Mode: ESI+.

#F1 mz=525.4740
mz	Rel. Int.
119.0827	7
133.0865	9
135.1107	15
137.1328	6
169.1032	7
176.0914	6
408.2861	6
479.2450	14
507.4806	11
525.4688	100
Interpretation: Not annotated. Retention 7.4 min.

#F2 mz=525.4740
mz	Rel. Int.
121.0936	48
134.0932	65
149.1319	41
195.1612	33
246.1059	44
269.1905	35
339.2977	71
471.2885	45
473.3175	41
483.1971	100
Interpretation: No confident match or formula. Retention 7.5 min.

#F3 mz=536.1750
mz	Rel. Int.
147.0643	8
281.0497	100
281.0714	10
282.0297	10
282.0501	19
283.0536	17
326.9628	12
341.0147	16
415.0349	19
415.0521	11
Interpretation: Likely siloxane background ion. Confidence 0.95. Retention 7.5 min.

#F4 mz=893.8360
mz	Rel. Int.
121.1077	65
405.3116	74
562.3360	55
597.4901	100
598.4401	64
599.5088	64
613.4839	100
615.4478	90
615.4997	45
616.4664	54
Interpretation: Ion formula probably C56H110NO6+. The selected precursor is its M+1 isotope peak. Retention 7.5 min.

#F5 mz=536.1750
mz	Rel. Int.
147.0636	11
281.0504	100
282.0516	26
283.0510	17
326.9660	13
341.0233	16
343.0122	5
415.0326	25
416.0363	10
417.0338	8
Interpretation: Likely siloxane background ion. Confidence 0.95. Retention 7.5 min.

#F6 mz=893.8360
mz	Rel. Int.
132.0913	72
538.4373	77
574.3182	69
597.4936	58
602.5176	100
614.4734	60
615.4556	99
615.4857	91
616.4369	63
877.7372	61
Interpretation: Ion formula probably C56H110NO6+. The selected precursor is its M+1 isotope peak. Retention 7.5 min.

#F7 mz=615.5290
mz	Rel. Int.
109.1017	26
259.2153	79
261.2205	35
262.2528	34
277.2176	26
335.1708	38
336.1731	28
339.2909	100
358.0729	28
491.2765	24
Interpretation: No confident match or formula. Retention 7.5 min.

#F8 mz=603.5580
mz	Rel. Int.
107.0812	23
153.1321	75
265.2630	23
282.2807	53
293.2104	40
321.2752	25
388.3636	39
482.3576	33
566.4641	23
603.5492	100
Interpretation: Unassigned. Retention 7.5 min.

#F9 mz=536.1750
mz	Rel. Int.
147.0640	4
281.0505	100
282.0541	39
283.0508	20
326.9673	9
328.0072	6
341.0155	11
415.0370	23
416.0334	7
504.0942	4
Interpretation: Likely siloxane background ion. Confidence 0.95. Retention 7.5 min.

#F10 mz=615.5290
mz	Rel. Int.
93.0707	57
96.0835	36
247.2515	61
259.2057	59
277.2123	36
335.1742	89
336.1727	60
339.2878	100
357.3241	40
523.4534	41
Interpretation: Not annotated. Retention 7.5 min.

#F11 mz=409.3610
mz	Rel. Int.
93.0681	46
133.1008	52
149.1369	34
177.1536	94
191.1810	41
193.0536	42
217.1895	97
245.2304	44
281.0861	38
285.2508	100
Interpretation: Not annotated. Retention 7.5 min.

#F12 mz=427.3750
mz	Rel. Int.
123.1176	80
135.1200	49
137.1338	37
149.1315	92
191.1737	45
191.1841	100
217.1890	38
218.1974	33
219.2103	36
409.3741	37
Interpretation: Not annotated. Retention 7.6 min.

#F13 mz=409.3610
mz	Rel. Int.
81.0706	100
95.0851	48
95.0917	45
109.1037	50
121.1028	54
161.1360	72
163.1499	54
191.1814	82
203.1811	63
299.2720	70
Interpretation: No annotation. Retention 7.6 min.

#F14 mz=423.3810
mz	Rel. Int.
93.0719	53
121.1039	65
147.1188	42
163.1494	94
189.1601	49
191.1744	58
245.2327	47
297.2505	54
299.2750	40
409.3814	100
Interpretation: No annotation. Retention 7.6 min.

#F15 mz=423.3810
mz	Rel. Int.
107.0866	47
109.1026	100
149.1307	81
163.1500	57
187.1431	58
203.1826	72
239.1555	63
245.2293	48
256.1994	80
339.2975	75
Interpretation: No annotation. Retention 7.6 min.

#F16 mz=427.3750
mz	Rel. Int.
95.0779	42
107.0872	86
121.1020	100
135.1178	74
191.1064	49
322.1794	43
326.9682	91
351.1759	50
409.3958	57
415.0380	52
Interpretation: Unknown. Retention 7.6 min.

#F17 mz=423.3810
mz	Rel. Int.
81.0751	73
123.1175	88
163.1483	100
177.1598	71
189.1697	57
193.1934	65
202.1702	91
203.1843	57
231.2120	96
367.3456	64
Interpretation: Unknown. Retention 7.6 min.

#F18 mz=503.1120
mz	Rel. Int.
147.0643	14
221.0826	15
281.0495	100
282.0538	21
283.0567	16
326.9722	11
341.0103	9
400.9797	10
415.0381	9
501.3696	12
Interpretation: Likely siloxane background ion. A better scan would help confirm this. Confidence 0.93. Retention 7.6 min.

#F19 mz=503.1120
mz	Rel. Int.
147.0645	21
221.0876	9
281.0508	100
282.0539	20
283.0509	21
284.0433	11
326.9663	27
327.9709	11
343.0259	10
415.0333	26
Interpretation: Likely siloxane background ion. Confidence 0.95. Retention 7.6 min.

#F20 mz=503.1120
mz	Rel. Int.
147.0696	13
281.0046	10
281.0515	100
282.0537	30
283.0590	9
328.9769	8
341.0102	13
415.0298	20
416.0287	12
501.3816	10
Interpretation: Likely siloxane background ion. A better scan would help confirm this. Confidence 0.93. Retention 7.6 min.

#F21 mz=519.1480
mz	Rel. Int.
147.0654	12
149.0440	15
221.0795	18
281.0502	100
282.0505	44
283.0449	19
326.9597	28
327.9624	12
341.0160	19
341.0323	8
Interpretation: Likely siloxane background ion. Confidence 0.95. Retention 7.6 min.

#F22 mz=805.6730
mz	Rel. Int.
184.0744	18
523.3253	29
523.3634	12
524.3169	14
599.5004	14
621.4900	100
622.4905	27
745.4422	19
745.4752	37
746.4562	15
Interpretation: Ion formula probably C53H89O5+. Retention 7.7 min.

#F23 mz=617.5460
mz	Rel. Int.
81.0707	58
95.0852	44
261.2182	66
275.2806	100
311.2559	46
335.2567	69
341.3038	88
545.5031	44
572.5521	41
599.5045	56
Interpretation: No annotation. Retention 7.7 min.

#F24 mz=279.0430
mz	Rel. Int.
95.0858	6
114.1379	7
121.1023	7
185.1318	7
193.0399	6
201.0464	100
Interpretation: Ranked ion formulas (unconfirmed): C12H11N2O4S+ (65% of fragment height). Retention 7.7 min.

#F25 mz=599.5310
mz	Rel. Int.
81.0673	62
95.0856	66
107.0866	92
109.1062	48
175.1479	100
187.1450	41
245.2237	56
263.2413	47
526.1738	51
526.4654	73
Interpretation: No annotation. Retention 7.7 min.

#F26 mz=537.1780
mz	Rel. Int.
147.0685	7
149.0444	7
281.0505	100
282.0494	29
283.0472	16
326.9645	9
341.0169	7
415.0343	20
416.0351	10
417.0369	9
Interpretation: Likely siloxane background ion. Confidence 0.95. Retention 7.7 min.

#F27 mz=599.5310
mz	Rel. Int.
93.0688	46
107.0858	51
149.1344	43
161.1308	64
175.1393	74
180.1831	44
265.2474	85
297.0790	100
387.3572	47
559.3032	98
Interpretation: No confident match or formula. Retention 7.7 min.

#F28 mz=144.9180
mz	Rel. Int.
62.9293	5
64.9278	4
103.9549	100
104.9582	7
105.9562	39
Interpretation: Likely inorganic or metal-containing ion. Confidence 0.80. Retention 7.7 min.

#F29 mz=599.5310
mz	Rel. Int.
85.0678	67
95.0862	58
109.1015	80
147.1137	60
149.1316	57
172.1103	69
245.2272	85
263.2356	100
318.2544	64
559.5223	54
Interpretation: No annotation. Retention 7.7 min.

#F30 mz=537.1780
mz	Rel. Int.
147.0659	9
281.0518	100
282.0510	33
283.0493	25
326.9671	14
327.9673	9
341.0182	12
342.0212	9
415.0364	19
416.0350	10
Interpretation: Likely siloxane background ion. Confidence 0.95. Retention 7.7 min.

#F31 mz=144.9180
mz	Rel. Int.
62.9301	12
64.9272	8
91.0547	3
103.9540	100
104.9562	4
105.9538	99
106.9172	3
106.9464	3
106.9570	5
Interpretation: Likely inorganic or metal-containing ion. Confidence 0.80. Retention 7.7 min.

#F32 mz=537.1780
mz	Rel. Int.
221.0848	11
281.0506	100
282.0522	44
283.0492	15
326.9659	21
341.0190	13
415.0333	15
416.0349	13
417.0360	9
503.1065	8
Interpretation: Likely siloxane background ion. Confidence 0.95. Retention 7.7 min.

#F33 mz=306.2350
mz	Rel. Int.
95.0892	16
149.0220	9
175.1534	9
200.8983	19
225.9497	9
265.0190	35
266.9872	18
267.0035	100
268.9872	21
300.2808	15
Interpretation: Likely siloxane background ion. A better scan would help confirm this. Confidence 0.93. Retention 7.7 min.

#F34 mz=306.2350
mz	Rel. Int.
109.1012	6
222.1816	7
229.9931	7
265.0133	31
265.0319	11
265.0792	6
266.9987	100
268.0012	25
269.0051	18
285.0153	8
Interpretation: Likely siloxane background ion. Confidence 0.95. Retention 7.7 min.

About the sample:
Mass spectrometer: Xevo TQ MS
Study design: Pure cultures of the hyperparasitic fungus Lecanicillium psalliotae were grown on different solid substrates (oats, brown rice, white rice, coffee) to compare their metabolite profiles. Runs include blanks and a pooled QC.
Run type: blank
Project: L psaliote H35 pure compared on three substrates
Tags: Hyperparasite fungi
